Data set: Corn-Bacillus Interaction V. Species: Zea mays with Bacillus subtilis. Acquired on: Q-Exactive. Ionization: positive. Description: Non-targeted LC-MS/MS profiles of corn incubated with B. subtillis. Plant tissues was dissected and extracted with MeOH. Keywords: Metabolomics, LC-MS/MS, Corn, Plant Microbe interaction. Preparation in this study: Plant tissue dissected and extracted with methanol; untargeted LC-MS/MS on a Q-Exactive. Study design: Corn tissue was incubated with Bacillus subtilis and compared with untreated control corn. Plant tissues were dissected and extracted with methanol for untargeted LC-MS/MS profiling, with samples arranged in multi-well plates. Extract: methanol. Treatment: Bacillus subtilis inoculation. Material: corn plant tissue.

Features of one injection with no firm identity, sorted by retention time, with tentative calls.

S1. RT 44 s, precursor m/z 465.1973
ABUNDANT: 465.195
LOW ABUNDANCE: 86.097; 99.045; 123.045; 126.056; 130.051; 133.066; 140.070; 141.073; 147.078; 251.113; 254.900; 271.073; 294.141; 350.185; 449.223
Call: Low-mass fragments fit 130.051 C5H8NO3+, 126.056 C6H8NO2+, 99.045 C5H7O2+, 86.097 C5H12N+. Formula: undetermined. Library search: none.

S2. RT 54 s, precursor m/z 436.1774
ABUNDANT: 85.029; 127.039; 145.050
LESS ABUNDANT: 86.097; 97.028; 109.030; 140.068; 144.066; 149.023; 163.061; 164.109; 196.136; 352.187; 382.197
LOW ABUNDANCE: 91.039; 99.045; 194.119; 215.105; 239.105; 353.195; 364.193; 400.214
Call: Low-mass fragments fit 144.066 C6H10NO3+, 86.097 C5H12N+, 85.029 C4H5O2+. Formula: undetermined. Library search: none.

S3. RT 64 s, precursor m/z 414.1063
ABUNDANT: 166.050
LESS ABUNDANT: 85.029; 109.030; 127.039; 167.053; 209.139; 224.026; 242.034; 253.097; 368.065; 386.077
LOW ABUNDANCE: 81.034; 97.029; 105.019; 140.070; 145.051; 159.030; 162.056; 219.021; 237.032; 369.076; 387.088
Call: Mass differences fit C2H4 to 386.077, C2H6O to 368.065. Low-mass fragments fit 97.029 C5H5O2+, 85.029 C4H5O2+. Formula: undetermined. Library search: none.

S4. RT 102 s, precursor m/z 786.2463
ABUNDANT: 162.055 [C9H8NO2+]; 190.050 [C10H8NO3+]
LESS ABUNDANT: 109.029 [C6H5O2+]; 163.059; 208.061 [C10H10NO4+]; 270.075 [C15H12NO4+]; 316.082 [C16H14NO6+]; 334.092 [C16H16NO7+]; 478.134 [C22H24NO11+]
LOW ABUNDANCE: 81.034 [C5H5O+]; 85.028; 97.029; 127.039 [C6H7O3+]; 191.054; 209.064; 298.070 [C16H12NO5+]; 317.090; 352.102 [C16H18NO8+]; 370.114; 395.132 [C19H23O9+]; 413.194; 415.201
Call: Best ion formula, uncertain: C34H44NO20+. Estimated probability 0.82.

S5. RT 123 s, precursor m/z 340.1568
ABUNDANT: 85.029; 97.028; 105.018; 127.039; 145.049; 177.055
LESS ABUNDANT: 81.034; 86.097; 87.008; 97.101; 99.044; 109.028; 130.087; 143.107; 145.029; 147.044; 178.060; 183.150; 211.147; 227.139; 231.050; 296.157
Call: Low-mass fragments fit 130.087 C6H12NO2+, 105.018 C3H5O4+, 97.101 C7H13+, 87.008 C3H3O3+, 86.097 C5H12N+, 85.029 C4H5O2+. Formula candidates: C17H26NO4S+ (score 0.11, explains 81%). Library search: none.

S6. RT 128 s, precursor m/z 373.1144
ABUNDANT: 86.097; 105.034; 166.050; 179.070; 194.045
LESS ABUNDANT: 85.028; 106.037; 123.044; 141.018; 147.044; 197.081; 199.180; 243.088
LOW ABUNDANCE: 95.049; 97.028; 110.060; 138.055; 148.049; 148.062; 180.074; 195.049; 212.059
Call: Low-mass fragments fit 86.097 C5H12N+, 85.028 C4H5O2+. Formula candidates: C17H17N4O6+ (score 0.49, explains 94%). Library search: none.

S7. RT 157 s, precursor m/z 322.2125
ABUNDANT: 86.097 [C5H12N+]; 133.101 [C10H13+]; 177.055 [C10H9O3+]; 234.113 [C13H16NO3+]; 281.183; 322.212 [precursor]
LESS ABUNDANT: 76.022; 91.054 [C7H7+]; 105.070 [C8H9+]; 131.085 [C10H11+]; 132.102 [C6H14NO2+]; 145.028 [C9H5O2+]; 147.117 [C11H15+]; 151.112 [C10H15O+]; 175.112 [C12H15O+]; 176.038; 178.058; 193.122 [C12H17O2+]; 235.116; 251.139 [C13H19N2O3+]; 278.211; 305.185 [C17H25N2O3+]
Call: Best ion formula, uncertain: C17H28N3O3+. Estimated probability 0.81.

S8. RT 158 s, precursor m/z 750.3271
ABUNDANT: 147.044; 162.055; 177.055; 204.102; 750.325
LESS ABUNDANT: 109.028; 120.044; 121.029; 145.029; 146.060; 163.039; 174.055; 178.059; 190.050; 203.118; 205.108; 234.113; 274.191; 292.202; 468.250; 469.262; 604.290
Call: Formula: undetermined. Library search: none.

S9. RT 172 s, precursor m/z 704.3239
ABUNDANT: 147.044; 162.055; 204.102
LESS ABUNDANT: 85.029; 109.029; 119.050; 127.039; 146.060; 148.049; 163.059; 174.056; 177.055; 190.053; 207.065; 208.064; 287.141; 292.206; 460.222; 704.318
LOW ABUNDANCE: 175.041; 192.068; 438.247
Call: Low-mass fragments fit 127.039 C6H7O3+, 85.029 C4H5O2+. Formula: undetermined. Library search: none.

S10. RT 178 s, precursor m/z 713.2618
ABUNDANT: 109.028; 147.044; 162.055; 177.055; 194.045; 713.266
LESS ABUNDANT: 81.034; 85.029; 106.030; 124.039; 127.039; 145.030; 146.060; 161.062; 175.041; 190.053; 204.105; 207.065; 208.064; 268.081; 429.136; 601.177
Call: Low-mass fragments fit 85.029 C4H5O2+, 81.034 C5H5O+. Formula: undetermined. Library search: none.

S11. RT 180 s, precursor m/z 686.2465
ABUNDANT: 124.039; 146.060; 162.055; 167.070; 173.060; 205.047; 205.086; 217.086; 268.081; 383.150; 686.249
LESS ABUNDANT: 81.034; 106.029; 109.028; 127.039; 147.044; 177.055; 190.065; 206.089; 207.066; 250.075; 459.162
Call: Low-mass fragments fit 127.039 C6H7O3+, 81.034 C5H5O+. Formula: undetermined. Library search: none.

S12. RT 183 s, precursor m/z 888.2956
ABUNDANT: 177.055 [C10H9O3+]
LESS ABUNDANT: 145.029 [C9H5O2+]; 147.044 [C9H7O2+]; 162.055 [C9H8NO2+]; 178.058; 204.102 [C12H14NO2+]; 207.065 [C11H11O4+]
LOW ABUNDANCE: 81.034; 91.055; 109.029; 119.049; 127.041; 146.060; 148.047; 174.055; 175.039 [C10H7O3+]; 190.050 [C10H8NO3+]; 203.121; 208.064; 292.201; 321.097 [C16H17O7+]; 339.108 [C16H19O8+]
Call: Best ion formula, uncertain: C42H50NO20+. This ion alone may not settle the call. Estimated probability 0.80.

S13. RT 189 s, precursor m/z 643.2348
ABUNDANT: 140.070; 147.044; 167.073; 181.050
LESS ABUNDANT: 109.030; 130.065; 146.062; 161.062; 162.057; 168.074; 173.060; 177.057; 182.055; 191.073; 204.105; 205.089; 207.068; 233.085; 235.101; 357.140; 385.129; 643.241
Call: Low-mass fragments fit 130.065 C9H8N+. Formula: undetermined. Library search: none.

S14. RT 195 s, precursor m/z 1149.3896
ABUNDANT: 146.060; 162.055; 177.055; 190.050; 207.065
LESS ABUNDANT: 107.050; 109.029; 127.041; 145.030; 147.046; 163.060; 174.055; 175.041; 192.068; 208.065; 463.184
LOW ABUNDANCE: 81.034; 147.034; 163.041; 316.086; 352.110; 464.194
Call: Low-mass fragments fit 109.029 C6H5O2+, 107.050 C7H7O+. Formula: undetermined. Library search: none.

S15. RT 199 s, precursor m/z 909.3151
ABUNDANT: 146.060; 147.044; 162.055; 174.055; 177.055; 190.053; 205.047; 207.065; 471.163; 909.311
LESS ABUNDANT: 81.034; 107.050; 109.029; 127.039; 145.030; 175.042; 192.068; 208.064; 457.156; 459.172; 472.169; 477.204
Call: Low-mass fragments fit 107.050 C7H7O+, 81.034 C5H5O+. Formula: undetermined. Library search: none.
